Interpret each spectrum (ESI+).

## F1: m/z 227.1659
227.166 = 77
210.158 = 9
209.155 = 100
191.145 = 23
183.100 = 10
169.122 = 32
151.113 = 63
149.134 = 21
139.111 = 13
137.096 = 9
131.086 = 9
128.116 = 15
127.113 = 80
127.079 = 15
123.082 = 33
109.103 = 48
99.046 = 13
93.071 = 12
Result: Neutral losses: H2O to 209.155, 2 H2O to 191.145. By mass alone: 169.122 C10H17O2+. Retention time: 2.9 min.

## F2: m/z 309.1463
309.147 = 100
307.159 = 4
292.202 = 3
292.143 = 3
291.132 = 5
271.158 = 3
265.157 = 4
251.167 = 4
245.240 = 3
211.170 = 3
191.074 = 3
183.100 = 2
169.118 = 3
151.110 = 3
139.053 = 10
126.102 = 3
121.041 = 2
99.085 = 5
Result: No annotation. Retention time: 3.0 min.

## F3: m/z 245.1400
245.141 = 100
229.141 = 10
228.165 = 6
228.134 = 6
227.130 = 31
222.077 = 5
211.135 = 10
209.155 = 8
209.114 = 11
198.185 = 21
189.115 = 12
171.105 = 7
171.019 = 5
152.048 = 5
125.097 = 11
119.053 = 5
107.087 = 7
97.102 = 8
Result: Unassigned. Retention time: 3.0 min.

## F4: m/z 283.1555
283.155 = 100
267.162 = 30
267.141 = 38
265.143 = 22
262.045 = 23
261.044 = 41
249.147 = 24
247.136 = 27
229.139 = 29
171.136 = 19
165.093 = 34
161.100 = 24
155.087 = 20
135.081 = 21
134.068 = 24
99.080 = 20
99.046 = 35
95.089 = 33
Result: Best ion formula, uncertain: C15H23O5+. A better scan would help confirm this. Some main peaks are unassigned, so the spectrum may be mixed. Retention time: 3.1 min.

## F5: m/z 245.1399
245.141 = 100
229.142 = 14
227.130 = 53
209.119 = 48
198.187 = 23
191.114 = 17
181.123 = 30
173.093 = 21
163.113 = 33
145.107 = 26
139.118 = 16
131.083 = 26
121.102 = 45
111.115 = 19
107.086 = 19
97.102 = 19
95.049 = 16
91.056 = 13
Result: Neutral losses: 2 H2O to 209.119, CH2O2 + H2O to 181.123. By mass alone: 121.102 C9H13+, 107.086 C8H11+, 97.102 C7H13+, 95.049 C6H7O+. Retention time: 3.2 min.

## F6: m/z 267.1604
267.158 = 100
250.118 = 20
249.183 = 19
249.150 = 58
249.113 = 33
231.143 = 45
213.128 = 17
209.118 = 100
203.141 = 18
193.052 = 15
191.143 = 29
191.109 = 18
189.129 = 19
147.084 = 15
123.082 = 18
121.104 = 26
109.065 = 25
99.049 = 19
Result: Ion formula C15H23O4+; adduct and structure open. A better scan would help confirm this. Retention time: 3.2 min.

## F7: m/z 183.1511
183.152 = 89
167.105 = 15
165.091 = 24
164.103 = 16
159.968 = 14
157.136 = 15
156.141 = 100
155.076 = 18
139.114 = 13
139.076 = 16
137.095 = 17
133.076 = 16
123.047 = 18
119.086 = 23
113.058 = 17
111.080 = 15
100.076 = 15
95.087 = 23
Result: By mass alone: 100.076 C5H10NO+. Retention time: 3.2 min.

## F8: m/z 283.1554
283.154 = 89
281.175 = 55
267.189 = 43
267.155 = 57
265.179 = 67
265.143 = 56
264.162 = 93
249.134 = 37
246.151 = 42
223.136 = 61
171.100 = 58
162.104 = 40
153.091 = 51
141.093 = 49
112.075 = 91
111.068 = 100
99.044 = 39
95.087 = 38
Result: Best ion formula, uncertain: C15H23O5+. A better scan would help confirm this. Some main peaks are unassigned, so the spectrum may be mixed. Retention time: 3.4 min.

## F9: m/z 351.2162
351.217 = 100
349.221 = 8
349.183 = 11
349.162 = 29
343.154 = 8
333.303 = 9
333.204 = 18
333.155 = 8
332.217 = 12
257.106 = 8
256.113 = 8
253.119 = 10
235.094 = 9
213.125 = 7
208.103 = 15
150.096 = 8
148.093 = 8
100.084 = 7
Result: Best ion formula, uncertain: C20H31O5+. A better scan would help confirm this. Retention time: 3.4 min.

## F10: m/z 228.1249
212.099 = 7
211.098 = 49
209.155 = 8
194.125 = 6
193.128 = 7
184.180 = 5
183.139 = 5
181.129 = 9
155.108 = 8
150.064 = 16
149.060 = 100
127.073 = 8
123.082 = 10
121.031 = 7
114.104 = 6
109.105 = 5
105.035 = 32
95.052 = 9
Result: Best ion formula, uncertain: C11H18NO4+. A better scan would help confirm this. Retention time: 3.4 min.

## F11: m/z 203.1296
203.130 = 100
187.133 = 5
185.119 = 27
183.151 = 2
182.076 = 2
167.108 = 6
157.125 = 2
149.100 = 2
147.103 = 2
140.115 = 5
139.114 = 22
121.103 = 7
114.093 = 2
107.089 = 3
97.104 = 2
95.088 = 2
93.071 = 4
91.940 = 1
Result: Neutral losses: H2O to 185.119, 2 H2O to 167.108, CH2O2 + H2O to 139.114. Retention time: 3.5 min.

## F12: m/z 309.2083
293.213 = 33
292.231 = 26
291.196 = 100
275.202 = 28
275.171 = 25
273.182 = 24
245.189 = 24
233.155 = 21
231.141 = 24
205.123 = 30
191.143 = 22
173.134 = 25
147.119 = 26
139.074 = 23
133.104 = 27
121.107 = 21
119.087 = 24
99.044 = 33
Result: Best ion formula, uncertain: C18H29O4+. A better scan would help confirm this. Retention time: 3.6 min.

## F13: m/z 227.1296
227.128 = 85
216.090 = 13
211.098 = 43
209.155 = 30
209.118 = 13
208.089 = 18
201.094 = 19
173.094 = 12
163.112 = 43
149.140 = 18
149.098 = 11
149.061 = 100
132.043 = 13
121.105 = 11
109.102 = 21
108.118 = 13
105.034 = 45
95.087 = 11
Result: Ion formula C12H19O4+; adduct and structure open. A better scan would help confirm this. Retention time: 3.7 min.

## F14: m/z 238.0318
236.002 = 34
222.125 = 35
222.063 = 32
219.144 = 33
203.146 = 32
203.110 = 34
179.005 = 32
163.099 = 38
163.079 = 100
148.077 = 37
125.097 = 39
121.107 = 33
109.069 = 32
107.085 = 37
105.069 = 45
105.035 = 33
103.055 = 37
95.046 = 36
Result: No annotation. Retention time: 3.8 min.

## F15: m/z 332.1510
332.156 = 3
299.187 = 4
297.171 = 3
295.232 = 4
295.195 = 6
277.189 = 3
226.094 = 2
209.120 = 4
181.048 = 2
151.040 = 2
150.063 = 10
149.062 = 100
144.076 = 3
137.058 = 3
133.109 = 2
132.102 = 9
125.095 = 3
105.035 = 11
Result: Best ion formula, uncertain: C18H22NO5+. A better scan would help confirm this. Some main peaks are unassigned, so the spectrum may be mixed. Retention time: 3.8 min.

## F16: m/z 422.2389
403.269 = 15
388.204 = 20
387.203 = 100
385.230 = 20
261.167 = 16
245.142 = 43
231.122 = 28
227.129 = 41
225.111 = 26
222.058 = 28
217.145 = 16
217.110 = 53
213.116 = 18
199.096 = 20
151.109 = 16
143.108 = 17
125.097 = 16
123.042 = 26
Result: Unknown. Retention time: 3.9 min.

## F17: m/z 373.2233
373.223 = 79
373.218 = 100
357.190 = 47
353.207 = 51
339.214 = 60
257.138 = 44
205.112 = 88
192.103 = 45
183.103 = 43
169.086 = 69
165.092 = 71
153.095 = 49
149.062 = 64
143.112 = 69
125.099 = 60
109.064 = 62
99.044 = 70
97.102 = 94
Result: Best ion formula, uncertain: C19H33O7+. This ion alone may not settle the call. Retention time: 4.0 min.

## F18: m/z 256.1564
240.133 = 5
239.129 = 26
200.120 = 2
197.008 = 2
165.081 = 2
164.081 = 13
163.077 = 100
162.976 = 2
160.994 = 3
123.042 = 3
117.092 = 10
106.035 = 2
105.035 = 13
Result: Ion formula C13H22NO4+; adduct and structure open. A better scan would help confirm this. Retention time: 4.1 min.

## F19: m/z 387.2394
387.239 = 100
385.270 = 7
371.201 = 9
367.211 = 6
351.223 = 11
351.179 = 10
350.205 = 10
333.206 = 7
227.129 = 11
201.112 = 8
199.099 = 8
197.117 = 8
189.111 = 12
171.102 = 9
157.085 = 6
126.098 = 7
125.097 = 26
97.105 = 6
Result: Neutral losses: 3 H2O to 333.206. By mass alone: 171.102 C9H15O3+. Retention time: 4.1 min.

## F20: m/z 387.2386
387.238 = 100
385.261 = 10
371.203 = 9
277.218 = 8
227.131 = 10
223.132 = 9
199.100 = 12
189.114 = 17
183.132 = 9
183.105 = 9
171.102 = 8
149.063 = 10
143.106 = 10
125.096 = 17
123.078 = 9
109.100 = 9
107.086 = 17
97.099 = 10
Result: Best ion formula, uncertain: C20H35O7+. A better scan would help confirm this. Retention time: 4.2 min.

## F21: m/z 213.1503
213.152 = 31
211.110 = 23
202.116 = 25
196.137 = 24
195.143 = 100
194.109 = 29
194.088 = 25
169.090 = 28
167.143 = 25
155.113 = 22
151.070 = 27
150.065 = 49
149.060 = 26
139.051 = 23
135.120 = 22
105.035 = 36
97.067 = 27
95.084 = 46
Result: Neutral losses: CH2O2 to 167.143. By mass alone: 167.143 C11H19O+. Retention time: 4.2 min.

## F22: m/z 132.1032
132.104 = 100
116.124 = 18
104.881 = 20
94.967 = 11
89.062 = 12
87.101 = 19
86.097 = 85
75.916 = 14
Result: Neutral losses: CH2O2 to 86.097. By mass alone: 86.097 C5H12N+. Retention time: 4.3 min.

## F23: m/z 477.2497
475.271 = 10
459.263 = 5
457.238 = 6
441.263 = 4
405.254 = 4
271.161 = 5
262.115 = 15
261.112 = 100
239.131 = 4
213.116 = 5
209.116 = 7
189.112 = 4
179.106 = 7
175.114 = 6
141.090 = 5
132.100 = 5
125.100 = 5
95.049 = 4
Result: Best ion formula, uncertain: C26H37O8+. A better scan would help confirm this. Retention time: 4.3 min.
Assigned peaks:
m/z 261.112 C15H17O4+
m/z 209.116 C12H17O3+
m/z 189.112 C9H17O4+
m/z 179.106 C11H15O2+
m/z 141.090 C8H13O2+
m/z 95.049 C6H7O+

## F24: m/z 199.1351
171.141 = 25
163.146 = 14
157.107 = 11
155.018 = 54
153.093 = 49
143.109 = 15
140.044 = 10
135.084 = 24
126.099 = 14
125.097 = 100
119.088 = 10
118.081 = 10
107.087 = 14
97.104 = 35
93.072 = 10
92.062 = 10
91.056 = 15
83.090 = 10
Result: Neutral losses: C2H6O to 153.093. Retention time: 4.3 min.

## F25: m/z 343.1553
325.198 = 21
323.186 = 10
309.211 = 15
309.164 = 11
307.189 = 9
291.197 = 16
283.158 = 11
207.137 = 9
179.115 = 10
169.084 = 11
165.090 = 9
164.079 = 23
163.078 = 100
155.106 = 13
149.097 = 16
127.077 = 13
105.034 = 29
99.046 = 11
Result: Best ion formula, uncertain: C20H23O5+. Some main peaks are unassigned, so the spectrum may be mixed. Retention time: 4.4 min.

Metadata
Species: Homo sapiens
Acquired on: maXis
Study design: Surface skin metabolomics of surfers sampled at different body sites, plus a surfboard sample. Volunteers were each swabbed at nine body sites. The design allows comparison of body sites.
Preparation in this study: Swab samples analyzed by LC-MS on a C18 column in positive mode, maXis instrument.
Material: skin swab, head
Method: C18 column, positive mode, maXis
Study: Surferbiome London
MassIVE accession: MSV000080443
